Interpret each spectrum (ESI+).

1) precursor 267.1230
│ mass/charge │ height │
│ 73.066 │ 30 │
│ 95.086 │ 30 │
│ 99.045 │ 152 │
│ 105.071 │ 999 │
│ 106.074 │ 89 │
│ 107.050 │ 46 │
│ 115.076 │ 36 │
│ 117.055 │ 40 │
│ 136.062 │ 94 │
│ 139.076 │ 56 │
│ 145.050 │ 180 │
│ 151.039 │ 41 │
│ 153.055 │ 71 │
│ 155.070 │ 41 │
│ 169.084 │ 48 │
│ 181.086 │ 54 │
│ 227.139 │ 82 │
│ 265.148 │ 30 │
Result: C14H19O5+; most likely C14H18O5 as [M+H]+. No structure assigned. Estimated probability 0.77. Elutes at 425 s.
Peak formulas, by exact mass: 181.086 C10H13O3+; 153.055 C8H9O3+; 151.039 C8H7O3+; 145.050 C6H9O4+; 139.076 C8H11O2+; 117.055 C5H9O3+; 107.050 C7H7O+; 105.071 C8H9+; 99.045 C5H7O2+

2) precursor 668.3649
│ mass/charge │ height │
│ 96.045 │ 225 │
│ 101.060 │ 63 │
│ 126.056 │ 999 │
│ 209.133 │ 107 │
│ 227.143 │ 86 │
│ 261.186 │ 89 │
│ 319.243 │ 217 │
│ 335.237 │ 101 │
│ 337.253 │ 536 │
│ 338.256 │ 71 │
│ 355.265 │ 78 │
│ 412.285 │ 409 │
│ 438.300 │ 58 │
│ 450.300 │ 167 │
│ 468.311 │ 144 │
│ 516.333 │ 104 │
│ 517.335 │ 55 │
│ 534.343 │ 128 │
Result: Small ions: 101.060 C5H9O2+, 96.045 C5H6NO+. Tentative formulas, best first: C34H54NO12+ (97% of fragment height). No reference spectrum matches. Elutes at 425 s.

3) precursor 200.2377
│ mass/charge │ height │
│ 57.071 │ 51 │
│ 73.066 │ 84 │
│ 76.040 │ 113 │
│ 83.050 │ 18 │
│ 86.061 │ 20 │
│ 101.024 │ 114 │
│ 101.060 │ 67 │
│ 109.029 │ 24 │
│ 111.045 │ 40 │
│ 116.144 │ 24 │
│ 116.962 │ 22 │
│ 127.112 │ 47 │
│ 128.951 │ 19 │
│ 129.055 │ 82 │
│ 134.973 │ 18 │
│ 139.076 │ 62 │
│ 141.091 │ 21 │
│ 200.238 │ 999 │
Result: Tentative composition C13H30N+. The call may need more than this one scan. Elutes at 425 s.

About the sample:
Species: Fusarium fujikuroi
MS platform: Q Exactive
Sample: material: culture extract; medium: high-nitrogen ICI medium (60 mM NH4NO3); treatment: conditioned medium of R. solanacearum ΔrmyA mutant (no ralsolamycin)
Data set: Fusarium
